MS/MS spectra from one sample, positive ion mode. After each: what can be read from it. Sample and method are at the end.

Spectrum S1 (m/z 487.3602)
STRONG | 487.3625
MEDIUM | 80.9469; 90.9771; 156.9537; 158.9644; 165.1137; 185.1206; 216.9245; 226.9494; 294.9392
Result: By mass alone: 165.1137 C8H13N4+. Elutes at 1267 s.

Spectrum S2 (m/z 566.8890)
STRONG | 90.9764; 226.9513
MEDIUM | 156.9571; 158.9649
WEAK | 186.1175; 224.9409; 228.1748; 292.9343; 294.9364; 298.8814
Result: Reads as inorganic or metal-containing ion. Elutes at 1268 s.

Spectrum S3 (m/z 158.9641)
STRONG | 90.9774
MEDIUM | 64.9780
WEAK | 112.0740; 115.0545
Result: Reads as inorganic or metal-containing ion. Elutes at 1269 s.

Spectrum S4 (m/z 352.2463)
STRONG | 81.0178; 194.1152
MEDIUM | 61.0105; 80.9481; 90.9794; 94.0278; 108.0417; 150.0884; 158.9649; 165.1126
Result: Ion C18H35NNaO4+, likely [M+Na]+ of C18H35NO4; structure open. A better scan would help confirm this. Elutes at 1269 s.
Chance of each structure for C18H35NO4 [M+Na]+: CCCCCCCCC1OOC(CCCCCCCC(N)=O)O1 (in silico) (11%); none of these (89%)
Peak assignments: 81.0178 = CH5O4+; 108.0417 = C4H7NNaO+; 150.0884 = C7H13NNaO+; 165.1126 = C7H17O4+; 194.1152 = C9H17NNaO2+

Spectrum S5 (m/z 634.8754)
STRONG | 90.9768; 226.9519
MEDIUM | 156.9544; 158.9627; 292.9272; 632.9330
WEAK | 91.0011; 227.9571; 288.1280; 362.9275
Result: Reads as inorganic or metal-containing ion. Elutes at 1269 s.

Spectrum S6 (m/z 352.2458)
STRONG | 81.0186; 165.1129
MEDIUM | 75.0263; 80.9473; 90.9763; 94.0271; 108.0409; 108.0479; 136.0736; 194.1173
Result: Ion C18H35NNaO4+, likely [M+Na]+ of C18H35NO4; structure open. A better scan would help confirm this. Elutes at 1270 s.
Chance of each structure for C18H35NO4 [M+Na]+: CCCCCCCCC1OOC(CCCCCCCC(N)=O)O1 (in silico) (14%); none of these (86%)
Peak assignments: 81.0186 = CH5O4+; 94.0271 = C3H5NNaO+; 136.0736 = C6H11NNaO+; 165.1129 = C7H17O4+

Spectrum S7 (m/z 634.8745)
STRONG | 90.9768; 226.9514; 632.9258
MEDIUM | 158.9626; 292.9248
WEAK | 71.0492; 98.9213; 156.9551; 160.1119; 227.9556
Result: Reads as inorganic or metal-containing ion. Elutes at 1270 s.

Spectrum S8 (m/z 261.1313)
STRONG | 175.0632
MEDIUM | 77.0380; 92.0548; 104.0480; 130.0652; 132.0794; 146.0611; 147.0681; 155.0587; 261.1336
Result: By mass alone: 77.0380 C6H5+. Elutes at 1271 s.

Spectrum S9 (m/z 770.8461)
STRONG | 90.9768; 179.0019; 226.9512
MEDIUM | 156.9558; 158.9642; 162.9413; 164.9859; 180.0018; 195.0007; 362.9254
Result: Probably not a sample metabolite as such: salt cluster ion, C8H15O23P2Na10+. Elutes at 1272 s.

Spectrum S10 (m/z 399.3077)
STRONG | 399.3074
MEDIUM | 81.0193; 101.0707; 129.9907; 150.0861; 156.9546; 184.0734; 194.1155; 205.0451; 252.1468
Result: By mass alone: 101.0707 C4H9N2O+. Elutes at 1272 s.

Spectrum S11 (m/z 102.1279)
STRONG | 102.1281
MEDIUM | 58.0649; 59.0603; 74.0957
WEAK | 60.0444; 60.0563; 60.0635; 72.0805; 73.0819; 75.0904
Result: Ion formula C6H16N+; adduct and structure open. Elutes at 1272 s.

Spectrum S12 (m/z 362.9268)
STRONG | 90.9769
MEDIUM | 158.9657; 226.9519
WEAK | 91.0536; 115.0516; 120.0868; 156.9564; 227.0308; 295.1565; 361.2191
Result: Reads as inorganic or metal-containing ion. Elutes at 1272 s.

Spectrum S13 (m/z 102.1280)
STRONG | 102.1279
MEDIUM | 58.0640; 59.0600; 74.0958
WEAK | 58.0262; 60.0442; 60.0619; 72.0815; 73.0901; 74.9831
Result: Ion formula C6H16N+; adduct and structure open. Elutes at 1273 s.

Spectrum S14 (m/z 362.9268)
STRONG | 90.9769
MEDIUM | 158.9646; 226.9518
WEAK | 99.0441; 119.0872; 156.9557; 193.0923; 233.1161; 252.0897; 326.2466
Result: Probably not a sample metabolite as such: salt cluster ion, C5H5O10Na6+. Elutes at 1273 s.

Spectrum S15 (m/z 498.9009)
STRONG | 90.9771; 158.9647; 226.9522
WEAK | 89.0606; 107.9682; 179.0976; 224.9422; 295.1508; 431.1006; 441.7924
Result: Probably not a sample metabolite as such: salt cluster ion, C7H3O10F6Na6+. Elutes at 1273 s.

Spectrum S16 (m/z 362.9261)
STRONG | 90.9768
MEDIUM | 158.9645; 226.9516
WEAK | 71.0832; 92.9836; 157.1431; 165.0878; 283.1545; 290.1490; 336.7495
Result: Probably not a sample metabolite as such: salt cluster ion, C5H5O10Na6+. Elutes at 1274 s.

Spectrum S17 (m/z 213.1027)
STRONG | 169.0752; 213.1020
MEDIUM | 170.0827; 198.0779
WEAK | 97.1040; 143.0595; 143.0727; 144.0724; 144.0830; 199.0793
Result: Ion formula probably C13H13N2O+. A better scan would help confirm this. Elutes at 1274 s.

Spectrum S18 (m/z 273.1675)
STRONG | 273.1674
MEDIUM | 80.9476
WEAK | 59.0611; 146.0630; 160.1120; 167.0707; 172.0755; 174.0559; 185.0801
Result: By mass alone: 160.1120 C11H14N+, 59.0611 C2H7N2+. Elutes at 1275 s.

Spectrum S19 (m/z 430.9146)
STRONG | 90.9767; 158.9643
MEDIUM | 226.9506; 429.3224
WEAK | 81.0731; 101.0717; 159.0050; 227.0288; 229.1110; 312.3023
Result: Probably not a sample metabolite as such: salt cluster ion, C6H6O12Na7+. Elutes at 1276 s.

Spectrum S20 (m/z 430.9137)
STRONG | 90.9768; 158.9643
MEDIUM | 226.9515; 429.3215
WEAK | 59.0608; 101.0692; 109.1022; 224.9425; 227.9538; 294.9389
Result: Probably not a sample metabolite as such: salt cluster ion, C6H6O12Na7+. Elutes at 1276 s.

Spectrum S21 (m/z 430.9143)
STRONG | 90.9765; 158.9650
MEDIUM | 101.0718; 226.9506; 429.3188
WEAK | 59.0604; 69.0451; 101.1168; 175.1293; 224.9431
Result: Probably not a sample metabolite as such: salt cluster ion, C6H6O12Na7+. Elutes at 1277 s.

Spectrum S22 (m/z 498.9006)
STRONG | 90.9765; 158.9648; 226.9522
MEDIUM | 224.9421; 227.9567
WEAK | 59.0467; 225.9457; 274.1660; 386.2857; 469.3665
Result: Probably not a sample metabolite as such: salt cluster ion, C7H3O10F6Na6+. Elutes at 1278 s.

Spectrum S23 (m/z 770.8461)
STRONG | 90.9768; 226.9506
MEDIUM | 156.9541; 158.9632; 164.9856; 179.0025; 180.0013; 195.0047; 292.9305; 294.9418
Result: Probably not a sample metabolite as such: salt cluster ion, C8H15O23P2Na10+. Elutes at 1278 s.

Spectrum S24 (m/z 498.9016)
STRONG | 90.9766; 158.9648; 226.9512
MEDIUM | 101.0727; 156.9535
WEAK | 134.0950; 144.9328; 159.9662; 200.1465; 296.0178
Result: Probably not a sample metabolite as such: salt cluster ion, C7H3O10F6Na6+. Elutes at 1278 s.

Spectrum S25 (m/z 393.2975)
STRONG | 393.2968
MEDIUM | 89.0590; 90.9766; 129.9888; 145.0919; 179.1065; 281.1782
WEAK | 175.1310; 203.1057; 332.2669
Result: Ion formula probably C22H42NaO4+. A better scan would help confirm this. Elutes at 1278 s.

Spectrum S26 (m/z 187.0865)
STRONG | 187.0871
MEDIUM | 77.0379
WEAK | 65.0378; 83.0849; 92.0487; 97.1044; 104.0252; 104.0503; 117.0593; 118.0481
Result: Ion C11H11N2O+, likely [M+H]+ of C11H10N2O; structure open. Elutes at 1279 s.
Chance of each structure for C11H10N2O [M+H]+: [O-]C1=CC=CC2c3cccc[n+]3CN12 (6%); C(=Nc1ccco1)Nc1ccccc1 (in silico) (4%); none of these (90%)
Peak assignments: 65.0378 = C5H5+; 77.0379 = C6H5+; 92.0487 = C6H6N+ (loss of C5H5NO); 104.0252 = C7H4O+•; 104.0503 = C7H6N+ (loss of C4H5NO); 187.0871 = precursor

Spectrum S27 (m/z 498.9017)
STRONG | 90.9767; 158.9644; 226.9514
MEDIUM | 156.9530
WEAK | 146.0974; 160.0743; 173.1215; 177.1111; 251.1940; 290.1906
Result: Probably not a sample metabolite as such: salt cluster ion, C7H3O10F6Na6+. Elutes at 1279 s.

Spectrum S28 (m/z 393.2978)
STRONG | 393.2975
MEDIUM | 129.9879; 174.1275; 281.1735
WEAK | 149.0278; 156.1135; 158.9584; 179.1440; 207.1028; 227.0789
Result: Ion formula probably C22H42NaO4+. A better scan would help confirm this. Elutes at 1279 s.

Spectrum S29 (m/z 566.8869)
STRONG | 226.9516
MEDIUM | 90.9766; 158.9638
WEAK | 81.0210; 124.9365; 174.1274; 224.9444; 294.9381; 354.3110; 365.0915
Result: Reads as inorganic or metal-containing ion. Elutes at 1280 s.

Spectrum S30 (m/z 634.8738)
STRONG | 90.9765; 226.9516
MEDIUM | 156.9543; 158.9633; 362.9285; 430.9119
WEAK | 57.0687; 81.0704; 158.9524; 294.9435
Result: Reads as inorganic or metal-containing ion. Elutes at 1280 s.

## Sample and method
Source: Pseudomonas aeruginosa
MS platform: timsTOF Pro
Preparation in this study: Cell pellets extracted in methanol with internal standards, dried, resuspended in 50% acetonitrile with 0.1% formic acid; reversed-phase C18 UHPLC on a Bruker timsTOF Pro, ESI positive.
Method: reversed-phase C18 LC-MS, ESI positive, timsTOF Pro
Extract: methanol
Material: bacterial cell pellet
Medium: LB medium
Strain: isolate F2165
Time: grown to OD600 about 2
Project: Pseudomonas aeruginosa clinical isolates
